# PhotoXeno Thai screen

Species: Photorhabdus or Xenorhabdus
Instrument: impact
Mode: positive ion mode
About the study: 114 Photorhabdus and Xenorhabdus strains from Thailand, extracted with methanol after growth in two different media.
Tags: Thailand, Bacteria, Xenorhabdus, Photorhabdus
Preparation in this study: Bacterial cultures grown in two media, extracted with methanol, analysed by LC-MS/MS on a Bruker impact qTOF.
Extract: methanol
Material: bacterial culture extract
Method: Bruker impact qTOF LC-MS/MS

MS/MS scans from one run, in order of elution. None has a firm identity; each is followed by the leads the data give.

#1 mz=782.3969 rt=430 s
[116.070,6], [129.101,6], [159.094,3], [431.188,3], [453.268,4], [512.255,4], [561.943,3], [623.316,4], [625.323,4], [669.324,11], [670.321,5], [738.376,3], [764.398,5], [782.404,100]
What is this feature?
Tentative composition C37H57N7NaO10+. Another ion of the same compound would help confirm this. Estimated probability 0.72.
Peaks: 116.070: C5H10NO2+; 764.398: C37H55N7NaO9+ (H2O lost); 782.404: C37H57N7NaO10+ precursor

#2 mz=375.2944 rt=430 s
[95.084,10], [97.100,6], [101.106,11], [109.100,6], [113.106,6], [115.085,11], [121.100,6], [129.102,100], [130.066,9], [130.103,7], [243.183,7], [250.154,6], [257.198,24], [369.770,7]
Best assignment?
Ranked ion formulas (unconfirmed): C18H39N4O4+ 0.17. Fragments with one fitting formula: 115.085 C5H11N2O+, 113.106 C6H13N2+, 101.106 C5H13N2+, 97.100 C7H13+.

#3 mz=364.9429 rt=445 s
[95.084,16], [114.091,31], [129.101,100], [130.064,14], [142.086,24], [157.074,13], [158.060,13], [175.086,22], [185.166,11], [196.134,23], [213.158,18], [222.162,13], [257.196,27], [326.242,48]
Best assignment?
No annotation.

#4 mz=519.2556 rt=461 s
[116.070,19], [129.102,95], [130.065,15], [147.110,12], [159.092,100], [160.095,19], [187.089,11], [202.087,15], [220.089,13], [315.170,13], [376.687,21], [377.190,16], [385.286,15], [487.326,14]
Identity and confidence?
Fragments with one fitting formula: 147.110 C6H15N2O2+, 116.070 C5H10NO2+.

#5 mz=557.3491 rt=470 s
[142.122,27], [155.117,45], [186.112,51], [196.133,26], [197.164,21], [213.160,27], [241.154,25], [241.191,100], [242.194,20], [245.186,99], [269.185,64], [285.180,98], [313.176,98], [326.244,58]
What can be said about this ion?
C27H49N4O8+; most likely C27H48N4O8 as [M+H]+. No structure assigned. Estimated probability 0.77.
Peaks: 142.122: C8H16NO+; 155.117: C8H15N2O+; 186.112: C9H16NO3+; 196.133: C11H18NO2+; 197.164: C11H21N2O+; 213.160: C11H21N2O2+; 241.154: C12H21N2O3+; 269.185: C14H25N2O3+; 313.176: C15H25N2O5+; 326.244: C17H32N3O3+

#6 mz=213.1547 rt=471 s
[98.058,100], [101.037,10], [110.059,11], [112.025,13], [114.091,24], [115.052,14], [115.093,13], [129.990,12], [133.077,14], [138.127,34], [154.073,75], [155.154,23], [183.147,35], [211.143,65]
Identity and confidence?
Fragments with one fitting formula: 138.127 C9H16N+.

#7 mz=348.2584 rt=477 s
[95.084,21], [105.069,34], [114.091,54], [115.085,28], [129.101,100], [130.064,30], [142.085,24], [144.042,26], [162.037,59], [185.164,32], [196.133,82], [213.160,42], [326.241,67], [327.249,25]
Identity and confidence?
Fragments with one fitting formula: 115.085 C5H11N2O+.

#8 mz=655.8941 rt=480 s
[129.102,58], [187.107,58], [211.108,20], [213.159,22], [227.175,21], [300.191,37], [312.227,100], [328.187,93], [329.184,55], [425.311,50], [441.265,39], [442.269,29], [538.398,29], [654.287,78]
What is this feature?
Unknown.
